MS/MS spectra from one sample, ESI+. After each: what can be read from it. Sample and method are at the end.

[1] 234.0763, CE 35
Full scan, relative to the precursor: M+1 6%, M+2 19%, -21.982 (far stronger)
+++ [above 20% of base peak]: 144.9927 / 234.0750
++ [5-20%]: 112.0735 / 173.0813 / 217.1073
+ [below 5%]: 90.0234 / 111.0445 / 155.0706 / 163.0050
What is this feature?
[M+Na]+ of C7H17NO4S; best candidate, uncertain: C[N+](C)(CCO)CCCS(=O)(=O)[O-]. Likely class: Organic sulfonic acids and derivatives. (p = 0.59). Elutes at 1385 s.
Possible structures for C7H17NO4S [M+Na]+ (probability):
  C[N+](C)(CCO)CCCS(=O)(=O)[O-] 0.59
  not listed 0.41
Fragment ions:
  m/z 112.0735 C4H11NNaO+ (loss of C3H6O3S)
  m/z 144.9927 C3H6NaO3S+ (loss of C4H11NO)
  m/z 234.0750 C7H17NNaO4S+ precursor

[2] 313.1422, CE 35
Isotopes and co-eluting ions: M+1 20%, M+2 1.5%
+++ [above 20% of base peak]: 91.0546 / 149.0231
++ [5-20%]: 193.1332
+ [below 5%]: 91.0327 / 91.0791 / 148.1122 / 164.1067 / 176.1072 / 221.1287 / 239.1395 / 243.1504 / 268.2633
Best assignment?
Likely Benzyl butyl phthalate, CCCCOC(=O)c1ccccc1C(=O)OCc1ccccc1 or a close isomer (C19H20O4, [M+H]+). Likely class: Benzene and substituted derivatives. (p = 0.86). Elutes at 1385 s.
Possible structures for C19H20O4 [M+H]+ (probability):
  Benzyl butyl phthalate, CCCCOC(=O)c1ccccc1C(=O)OCc1ccccc1 0.86
  not listed 0.14
Fragment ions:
  m/z 91.0546 C7H7+
  m/z 149.0231 C8H5O3+ (loss of C11H16O)

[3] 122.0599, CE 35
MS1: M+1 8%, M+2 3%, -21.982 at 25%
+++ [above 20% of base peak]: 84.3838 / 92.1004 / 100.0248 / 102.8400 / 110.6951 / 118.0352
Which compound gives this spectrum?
Tentative composition C7H8NO+. Much of the strong signal is not assigned to this ion. Elutes at 1388 s.

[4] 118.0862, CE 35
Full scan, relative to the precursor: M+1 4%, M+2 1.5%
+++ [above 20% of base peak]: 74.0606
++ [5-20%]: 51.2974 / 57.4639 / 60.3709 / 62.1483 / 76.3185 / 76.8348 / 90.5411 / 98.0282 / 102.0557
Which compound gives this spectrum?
Ion formula C5H12NO2+; adduct and structure open. (p = 0.97). Elutes at 1392 s.
Fragment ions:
  m/z 74.0606 C3H8NO+ (loss of C2H4O)
  m/z 102.0557 C4H8NO2+ (loss of CH4)

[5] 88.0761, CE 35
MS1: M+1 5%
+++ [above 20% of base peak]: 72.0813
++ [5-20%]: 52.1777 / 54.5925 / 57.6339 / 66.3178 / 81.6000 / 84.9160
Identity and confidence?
Tentative composition C4H10NO+. Elutes at 1392 s.

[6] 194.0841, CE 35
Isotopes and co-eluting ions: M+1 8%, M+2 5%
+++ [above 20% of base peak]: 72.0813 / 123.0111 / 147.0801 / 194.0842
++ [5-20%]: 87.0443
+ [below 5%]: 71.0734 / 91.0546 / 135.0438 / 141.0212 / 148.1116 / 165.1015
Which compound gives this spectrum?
C7H16NO3S+; most likely C7H17NO4S as [M+H-H2O]+. No structure assigned. A better scan would help confirm this. (p = 0.71). Elutes at 1398 s.
Possible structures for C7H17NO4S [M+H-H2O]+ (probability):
  3-[2-hydroxypropyl(methyl)amino]propane-1-sulfonic acid, CC(O)CN(C)CCCS(=O)(=O)O 0.32
  not listed 0.68
Fragment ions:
  m/z 72.0813 C4H10N+ (loss of C3H6O3S)
  m/z 87.0443 C4H7O2+ (loss of C3H9NOS)
  m/z 123.0111 C3H7O3S+ (loss of C4H9N)
  m/z 194.0842 C7H16NO3S+ precursor

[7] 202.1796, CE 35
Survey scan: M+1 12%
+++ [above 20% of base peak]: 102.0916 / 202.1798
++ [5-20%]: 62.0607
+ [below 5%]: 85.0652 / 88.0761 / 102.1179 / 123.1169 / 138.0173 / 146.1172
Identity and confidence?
[M+H]+ of C11H23NO2, probably 4-Hydroxy-1-(2-hydroxyethyl)-2,2,6,6-tetramethylpiperidine, CC1(C)CC(O)CC(C)(C)N1CCO. Likely class: Piperidines. (p = 0.78). Elutes at 1402 s.
Possible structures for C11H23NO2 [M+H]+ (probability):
  4-Hydroxy-1-(2-hydroxyethyl)-2,2,6,6-tetramethylpiperidine, CC1(C)CC(O)CC(C)(C)N1CCO 0.78
  1-(2-hydroxyethyl)-2,2,5,6-tetramethylpiperidin-4-ol, CC1C(O)CC(C)(C)N(CCO)C1C 0.04
  1-(2-hydroxyethyl)-2,2,5,5-tetramethylpiperidin-4-ol, CC1(C)CN(CCO)C(C)(C)CC1O 0.04
  not listed 0.14
Fragment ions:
  m/z 62.0607 C2H8NO+ (loss of C9H16O)
  m/z 85.0652 C5H9O+ (loss of C6H15NO)
  m/z 102.0916 C5H12NO+ (loss of C6H12O)
  m/z 123.1169 C9H15+ (loss of C2H9NO2)
  m/z 146.1172 C7H16NO2+ (loss of C4H8)
  m/z 202.1798 C11H24NO2+ precursor

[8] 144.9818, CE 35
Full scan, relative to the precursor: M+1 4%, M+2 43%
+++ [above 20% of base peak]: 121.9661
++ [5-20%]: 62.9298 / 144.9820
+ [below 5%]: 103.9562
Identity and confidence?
Likely inorganic or metal-containing ion. A better scan would help confirm this. (p = 0.78). Elutes at 1406 s.

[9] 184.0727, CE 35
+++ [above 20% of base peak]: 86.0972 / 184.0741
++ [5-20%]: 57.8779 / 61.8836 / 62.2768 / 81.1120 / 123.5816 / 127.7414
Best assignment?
Ion formula C5H15NO4P+; adduct and structure open. A better scan would help confirm this. The spectrum may be mixed. Elutes at 1409 s.

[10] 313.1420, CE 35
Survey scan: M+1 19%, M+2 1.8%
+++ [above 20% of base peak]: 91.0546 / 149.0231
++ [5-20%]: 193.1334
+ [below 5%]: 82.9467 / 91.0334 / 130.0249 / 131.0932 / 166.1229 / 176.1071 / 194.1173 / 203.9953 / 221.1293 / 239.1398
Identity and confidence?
Likely Benzyl butyl phthalate, CCCCOC(=O)c1ccccc1C(=O)OCc1ccccc1 or a close isomer (C19H20O4, [M+H]+). Likely class: Benzene and substituted derivatives. (p = 0.86). Elutes at 1409 s.
Possible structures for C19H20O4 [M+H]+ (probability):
  Benzyl butyl phthalate, CCCCOC(=O)c1ccccc1C(=O)OCc1ccccc1 0.86
  not listed 0.14
Fragment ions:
  m/z 91.0546 C7H7+
  m/z 149.0231 C8H5O3+ (loss of C11H16O)

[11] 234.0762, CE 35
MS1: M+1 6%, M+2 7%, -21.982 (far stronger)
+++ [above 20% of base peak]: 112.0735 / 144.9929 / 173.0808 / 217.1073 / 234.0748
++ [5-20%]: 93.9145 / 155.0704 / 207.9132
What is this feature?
[M+Na]+ of C7H17NO4S; best candidate, uncertain: C[N+](C)(CCO)CCCS(=O)(=O)[O-]. Likely class: Organic sulfonic acids and derivatives. (p = 0.59). Elutes at 1410 s.
Possible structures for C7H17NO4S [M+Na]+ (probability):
  C[N+](C)(CCO)CCCS(=O)(=O)[O-] 0.59
  not listed 0.41
Fragment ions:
  m/z 112.0735 C4H11NNaO+ (loss of C3H6O3S)
  m/z 144.9929 C3H6NaO3S+ (loss of C4H11NO)
  m/z 234.0748 C7H17NNaO4S+ precursor

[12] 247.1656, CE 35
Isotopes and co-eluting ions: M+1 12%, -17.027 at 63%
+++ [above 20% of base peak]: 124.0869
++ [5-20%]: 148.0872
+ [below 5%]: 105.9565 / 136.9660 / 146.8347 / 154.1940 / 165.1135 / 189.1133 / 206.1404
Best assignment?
Tentative composition C12H19N6+. (p = 0.74). Elutes at 1413 s.
Fragment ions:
  m/z 124.0869 C6H10N3+ (loss of C6H9N3)
  m/z 148.0872 C8H10N3+ (loss of C4H9N3)
  m/z 165.1135 C8H13N4+ (loss of C4H6N2)

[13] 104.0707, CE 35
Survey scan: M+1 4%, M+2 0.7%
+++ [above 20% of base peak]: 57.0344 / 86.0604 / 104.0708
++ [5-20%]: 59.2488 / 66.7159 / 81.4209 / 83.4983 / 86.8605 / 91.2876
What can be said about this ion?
Tentative composition C4H10NO2+. (p = 0.68). Elutes at 1420 s.
Possible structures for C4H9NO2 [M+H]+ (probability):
  3-aminoisobutanoic acid, CC(CN)C(=O)O 0.11
  HBA, CC(O)CC(N)=O 0.08
  3-amino-2-hydroxybutanal, CC(N)C(O)C=O 0.05
  amino(oxetan-3-yl)methanol, NC(O)C1COC1 0.04
  not listed 0.72
Fragment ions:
  m/z 57.0344 C3H5O+ (loss of CH5NO)
  m/z 86.0604 C4H8NO+ (loss of H2O)
  m/z 104.0708 C4H10NO2+ precursor

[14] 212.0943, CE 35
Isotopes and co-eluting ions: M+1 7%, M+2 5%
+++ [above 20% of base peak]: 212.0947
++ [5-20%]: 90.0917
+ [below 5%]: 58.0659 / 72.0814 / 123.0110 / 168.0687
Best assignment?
Ion formula C7H18NO4S+; adduct and structure open. Likely class: Organic sulfonic acids and derivatives. (p = 1.00). Elutes at 1420 s.
Possible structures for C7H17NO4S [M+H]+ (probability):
  C[N+](C)(CCO)CCCS(=O)(=O)[O-] 0.30
  not listed 0.70
Fragment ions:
  m/z 58.0659 C3H8N+ (loss of C4H10O4S)
  m/z 72.0814 C4H10N+ (loss of C3H8O4S)
  m/z 90.0917 C4H12NO+ (loss of C3H6O3S)
  m/z 123.0110 C3H7O3S+ (loss of C4H11NO)
  m/z 168.0687 C5H14NO3S+ (loss of C2H4O)
  m/z 212.0947 C7H18NO4S+ precursor

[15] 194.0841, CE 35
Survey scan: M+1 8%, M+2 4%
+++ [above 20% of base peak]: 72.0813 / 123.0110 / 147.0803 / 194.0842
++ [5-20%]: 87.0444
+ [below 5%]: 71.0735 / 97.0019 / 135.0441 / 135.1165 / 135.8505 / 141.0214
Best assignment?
C7H16NO3S+; most likely C7H17NO4S as [M+H-H2O]+. No structure assigned. A better scan would help confirm this. (p = 0.71). Elutes at 1424 s.
Possible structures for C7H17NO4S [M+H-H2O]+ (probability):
  3-[2-hydroxypropyl(methyl)amino]propane-1-sulfonic acid, CC(O)CN(C)CCCS(=O)(=O)O 0.32
  not listed 0.68
Fragment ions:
  m/z 72.0813 C4H10N+ (loss of C3H6O3S)
  m/z 87.0444 C4H7O2+ (loss of C3H9NOS)
  m/z 123.0110 C3H7O3S+ (loss of C4H9N)
  m/z 194.0842 C7H16NO3S+ precursor

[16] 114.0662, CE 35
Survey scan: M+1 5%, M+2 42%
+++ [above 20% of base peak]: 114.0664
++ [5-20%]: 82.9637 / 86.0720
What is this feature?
C4H8N3O+; most likely C4H7N3O as [M+H]+. No structure assigned. A better scan would help confirm this. (p = 0.78). Elutes at 1427 s.
Possible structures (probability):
  Creatinine, CN1CC(=O)NC1=N as [M+H]+ 0.39
  Creatine, CN(CC(=O)O)C(=N)N as [M+H-H2O]+ 0.05
  2-amino-3-methylimidazol-4-ol, Cn1c(O)cnc1N as [M+H]+ 0.03
  not listed 0.53
Fragment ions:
  m/z 86.0720 C3H8N3+ (loss of CO)
  m/z 114.0664 C4H8N3O+ precursor

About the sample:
Organism or sample type: Mus musculus
Instrument: Thermo Q Exactive Orbitrap
Study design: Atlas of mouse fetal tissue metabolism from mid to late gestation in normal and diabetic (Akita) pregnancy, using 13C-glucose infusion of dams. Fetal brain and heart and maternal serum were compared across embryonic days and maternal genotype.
Run details: time: embryonic day 15; genotype: wild type dam; treatment: 13C-glucose infusion of dam for 3 hours; health: normal pregnancy (euglycemic); material: fetal brain
Data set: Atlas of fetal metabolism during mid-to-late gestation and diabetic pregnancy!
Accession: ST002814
